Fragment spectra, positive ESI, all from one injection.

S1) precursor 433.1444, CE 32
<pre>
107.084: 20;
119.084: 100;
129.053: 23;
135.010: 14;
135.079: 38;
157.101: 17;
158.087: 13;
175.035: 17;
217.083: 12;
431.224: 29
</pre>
Fragments with one fitting formula: 135.079 C9H11O+, 129.053 C6H9O3+, 119.084 C9H11+, 107.084 C8H11+. Elutes at 3.7 min.

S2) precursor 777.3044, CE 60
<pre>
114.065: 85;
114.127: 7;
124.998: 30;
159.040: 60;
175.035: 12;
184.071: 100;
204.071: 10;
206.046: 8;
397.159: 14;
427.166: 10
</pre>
Fragments with one fitting formula: 114.065 C4H8N3O+. Elutes at 3.0 min.

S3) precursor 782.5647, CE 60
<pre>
104.105: 8 "C5H14NO+";
109.099: 7;
114.065: 10;
123.116: 6 "C9H15+";
124.998: 11;
146.981: 8;
159.040: 10 "C3H12O5P+";
184.071: 100 "C5H15NO4P+";
185.072: 6;
296.181: 5
</pre>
C44H81NO8P+; most likely C44H80NO8P as [M+H]+. No structure assigned. Likely class: Glycerophospholipids. Elutes at 3.1 min.

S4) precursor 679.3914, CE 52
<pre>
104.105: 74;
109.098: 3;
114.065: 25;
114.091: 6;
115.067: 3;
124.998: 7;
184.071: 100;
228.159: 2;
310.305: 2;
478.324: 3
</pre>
Fragments with one fitting formula: 114.091 C6H12NO+, 114.065 C4H8N3O+, 104.105 C5H14NO+. Elutes at 2.5 min.

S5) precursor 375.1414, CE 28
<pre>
119.046: 6;
125.059: 5 "C7H9O2+";
137.058: 100 "C8H9O2+";
138.061: 6;
147.042: 9 "C9H7O2+";
149.057: 7;
161.058: 38 "C10H9O2+";
203.069: 18 "C12H11O3+";
253.080: 6;
343.112: 8
</pre>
C20H23O7+; most likely C20H22O7 as [M+H]+. No structure assigned. Elutes at 3.3 min.

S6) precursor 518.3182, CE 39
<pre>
104.105: 100 "C5H14NO+";
105.108: 4;
109.095: 4;
114.065: 22;
126.125: 5;
146.979: 34;
184.071: 11;
228.066: 5;
313.275: 18;
459.247: 28
</pre>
Likely the lipid LPC 16:0 (C24H50NO7P, [M+Na]+). Another ion of the same compound would help confirm this. Elutes at 2.6 min.

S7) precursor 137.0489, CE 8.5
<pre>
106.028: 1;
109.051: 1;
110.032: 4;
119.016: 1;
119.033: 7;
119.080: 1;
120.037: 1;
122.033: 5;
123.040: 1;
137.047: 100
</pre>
Unknown. Elutes at 3.3 min.

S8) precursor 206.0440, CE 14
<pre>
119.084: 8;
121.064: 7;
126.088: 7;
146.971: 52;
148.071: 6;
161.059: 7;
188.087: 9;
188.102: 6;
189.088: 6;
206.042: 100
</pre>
Mass differences fit C3H9N to 146.971, SO3 to 126.088. Elutes at 2.5 min.

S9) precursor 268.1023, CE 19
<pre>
119.033: 2;
136.061: 100 "C5H6N5+";
137.063: 2;
268.100: 2 "precursor"
</pre>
[M+H]+ of C10H13N5O4; a weak lead is Adenosine, Nc1ncnc2c1ncn2C1OC(CO)C(O)C1O or something close to it. Elutes at 3.0 min.
Possible structures for C10H13N5O4 [M+H]+ (probability): Adenosine, Nc1ncnc2c1ncn2C1OC(CO)C(O)C1O (39%); not listed (61%)

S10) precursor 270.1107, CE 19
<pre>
103.041: 3;
110.070: 3;
119.047: 4 "C8H7O+";
136.074: 100 "C8H10NO+";
137.062: 20;
137.079: 7;
141.065: 3;
153.068: 3;
242.089: 3;
270.110: 76 "precursor"
</pre>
C16H16NO3+; most likely C16H15NO3 as [M+H]+. No structure assigned. Elutes at 3.1 min.

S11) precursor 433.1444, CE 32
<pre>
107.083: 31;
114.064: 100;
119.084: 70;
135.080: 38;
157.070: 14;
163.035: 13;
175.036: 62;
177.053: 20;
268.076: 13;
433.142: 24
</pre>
Fragments with one fitting formula: 119.084 C9H11+. Elutes at 2.8 min.

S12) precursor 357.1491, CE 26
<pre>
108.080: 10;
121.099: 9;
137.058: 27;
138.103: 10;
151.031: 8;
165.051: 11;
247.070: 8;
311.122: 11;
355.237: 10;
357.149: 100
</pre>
Fragments with one fitting formula: 137.058 C8H9O2+, 108.080 C7H10N+. Elutes at 3.7 min.

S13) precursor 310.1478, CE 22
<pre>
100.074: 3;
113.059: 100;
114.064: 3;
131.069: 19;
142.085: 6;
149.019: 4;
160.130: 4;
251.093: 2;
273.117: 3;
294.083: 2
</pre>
Formula candidates: C12H24NO8+ (47% of fragment height). Assuming C12H24NO8+: assigned ions: 131.069 C6H11O3+, 113.059 C6H9O2+. Elutes at 2.8 min.

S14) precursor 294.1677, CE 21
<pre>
122.095: 14 "C8H12N+";
123.102: 21;
124.074: 16 "C7H10NO+";
142.085: 8 "C7H12NO2+";
142.120: 8 "C8H16NO+";
150.090: 7 "C9H12NO+";
160.131: 100 "C8H18NO2+";
252.156: 15;
278.172: 9;
294.167: 44 "precursor"
</pre>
Tentative composition C16H24NO4+. Elutes at 3.0 min.

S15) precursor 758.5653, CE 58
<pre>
124.999: 9 "C2H6O4P+";
184.072: 100 "C5H15NO4P+";
206.043: 2
</pre>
Likely the lipid PC 34:2 (C42H80NO8P, [M+H]+). Elutes at 2.2 min.

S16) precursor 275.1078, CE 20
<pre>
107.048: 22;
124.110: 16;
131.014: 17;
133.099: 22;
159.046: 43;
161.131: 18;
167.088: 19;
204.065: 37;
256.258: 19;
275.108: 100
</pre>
Fragments with one fitting formula: 161.131 C12H17+, 107.048 C7H7O+. Elutes at 3.7 min.

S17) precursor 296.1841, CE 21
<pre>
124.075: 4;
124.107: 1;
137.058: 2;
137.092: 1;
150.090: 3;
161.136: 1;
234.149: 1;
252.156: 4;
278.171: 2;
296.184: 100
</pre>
Fragments with one fitting formula: 150.090 C9H12NO+, 137.058 C8H9O2+, 124.075 C7H10NO+. Elutes at 3.0 min.

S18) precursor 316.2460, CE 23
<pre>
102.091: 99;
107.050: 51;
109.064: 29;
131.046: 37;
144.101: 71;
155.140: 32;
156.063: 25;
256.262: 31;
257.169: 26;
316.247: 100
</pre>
Fragments with one fitting formula: 144.101 C7H14NO2+, 109.064 C7H9O+. Elutes at 3.6 min.

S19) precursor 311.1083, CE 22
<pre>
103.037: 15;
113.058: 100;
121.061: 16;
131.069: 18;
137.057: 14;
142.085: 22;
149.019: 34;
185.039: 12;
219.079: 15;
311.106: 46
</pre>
Fragments with one fitting formula: 142.085 C7H12NO2+, 131.069 C6H11O3+, 113.058 C6H9O2+. Elutes at 3.1 min.

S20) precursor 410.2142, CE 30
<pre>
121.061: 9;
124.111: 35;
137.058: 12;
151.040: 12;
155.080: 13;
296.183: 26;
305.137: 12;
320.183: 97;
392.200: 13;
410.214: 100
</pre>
Fragments with one fitting formula: 155.080 C7H11N2O2+, 124.111 C8H14N+. Elutes at 3.2 min.

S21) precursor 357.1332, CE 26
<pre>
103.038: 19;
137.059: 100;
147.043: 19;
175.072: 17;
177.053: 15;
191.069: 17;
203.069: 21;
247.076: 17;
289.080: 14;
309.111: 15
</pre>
Fragments with one fitting formula: 137.059 C8H9O2+, 103.038 C4H7O3+. Formula candidates: C18H18FN4O3+ (77% of fragment height). Elutes at 3.1 min.

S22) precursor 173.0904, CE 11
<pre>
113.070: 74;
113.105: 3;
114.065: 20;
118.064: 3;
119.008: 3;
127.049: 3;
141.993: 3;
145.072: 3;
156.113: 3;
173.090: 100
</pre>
Mass differences fit C2H4O2 to 113.070. Fragments with one fitting formula: 114.065 C4H8N3O+, 113.070 C5H9N2O+. Formula candidates: C7H13N2O3+ (34% of fragment height). Elutes at 2.6 min.

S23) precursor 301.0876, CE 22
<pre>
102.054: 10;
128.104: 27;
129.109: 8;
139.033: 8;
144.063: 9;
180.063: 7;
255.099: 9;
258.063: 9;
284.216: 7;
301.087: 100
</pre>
Unknown. Elutes at 3.0 min.

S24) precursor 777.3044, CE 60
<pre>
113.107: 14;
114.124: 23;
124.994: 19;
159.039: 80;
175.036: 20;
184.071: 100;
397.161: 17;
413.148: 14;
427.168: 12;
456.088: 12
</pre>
Fragments with one fitting formula: 113.107 C6H13N2+. Elutes at 3.3 min.

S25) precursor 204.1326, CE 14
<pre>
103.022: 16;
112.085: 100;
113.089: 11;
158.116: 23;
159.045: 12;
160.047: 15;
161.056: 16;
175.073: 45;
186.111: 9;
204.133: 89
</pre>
Fragments with one fitting formula: 158.116 C8H16NO2+, 112.085 C5H10N3+. Elutes at 3.3 min.

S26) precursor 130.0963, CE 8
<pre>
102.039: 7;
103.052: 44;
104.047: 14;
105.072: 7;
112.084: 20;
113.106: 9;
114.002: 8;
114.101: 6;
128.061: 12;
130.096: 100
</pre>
Fragments with one fitting formula: 114.101 C5H12N3+. Elutes at 3.4 min.

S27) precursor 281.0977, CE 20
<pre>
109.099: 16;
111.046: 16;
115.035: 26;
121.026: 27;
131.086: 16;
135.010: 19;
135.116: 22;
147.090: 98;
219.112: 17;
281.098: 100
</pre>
Fragments with one fitting formula: 147.090 C9H11N2+. Elutes at 3.4 min.

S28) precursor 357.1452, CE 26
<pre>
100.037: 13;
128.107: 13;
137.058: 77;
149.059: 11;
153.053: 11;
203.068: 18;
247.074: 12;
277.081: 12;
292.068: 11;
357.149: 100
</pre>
Fragments with one fitting formula: 153.053 C8H9O3+. Elutes at 3.6 min.

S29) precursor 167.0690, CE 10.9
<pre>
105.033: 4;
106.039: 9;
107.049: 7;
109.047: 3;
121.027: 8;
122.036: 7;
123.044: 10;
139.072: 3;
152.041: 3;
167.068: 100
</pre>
The ion is C9H11O3+. Elutes at 3.6 min.

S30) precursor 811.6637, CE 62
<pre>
104.106: 3;
124.998: 23 "C2H6O4P+";
146.981: 2;
166.059: 2;
184.072: 100 "C5H15NO4P+";
185.073: 3
</pre>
Likely the lipid SM 42:3;O2 (C47H91N2O6P, [M+H]+). Elutes at 3.4 min.

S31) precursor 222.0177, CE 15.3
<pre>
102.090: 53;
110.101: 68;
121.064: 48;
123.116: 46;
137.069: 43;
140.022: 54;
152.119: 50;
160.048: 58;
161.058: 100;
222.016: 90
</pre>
No confident match or formula. Elutes at 2.7 min.

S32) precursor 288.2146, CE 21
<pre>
118.083: 8;
122.096: 17;
127.038: 100 "C6H7O3+";
127.113: 7;
128.041: 7;
128.068: 10 "C6H10NO2+";
144.101: 6 "C7H14NO2+";
229.141: 20 "C12H21O4+";
256.131: 8;
288.216: 12 "precursor"
</pre>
Tentative composition C15H30NO4+. Elutes at 2.8 min.

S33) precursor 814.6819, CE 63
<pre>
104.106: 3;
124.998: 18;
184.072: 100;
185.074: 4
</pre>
Likely the lipid SM 42:2;O2 (C47H93N2O6P, [M+H]+). The selected precursor is its M+1 isotope peak. Elutes at 2.3 min.

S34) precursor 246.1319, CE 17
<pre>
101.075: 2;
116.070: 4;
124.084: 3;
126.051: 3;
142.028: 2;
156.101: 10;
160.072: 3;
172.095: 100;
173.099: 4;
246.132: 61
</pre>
Fragments with one fitting formula: 172.095 C8H14NO3+, 156.101 C8H14NO2+. Formula candidates: C11H20NO5+ (32% of fragment height). Elutes at 3.1 min.

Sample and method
Sample origin: Homo sapiens
Acquired on: Agilent 6550 QTOF
Material: follicular fluid
Method: HILIC positive mode
Clinical group: unexplained infertility
Run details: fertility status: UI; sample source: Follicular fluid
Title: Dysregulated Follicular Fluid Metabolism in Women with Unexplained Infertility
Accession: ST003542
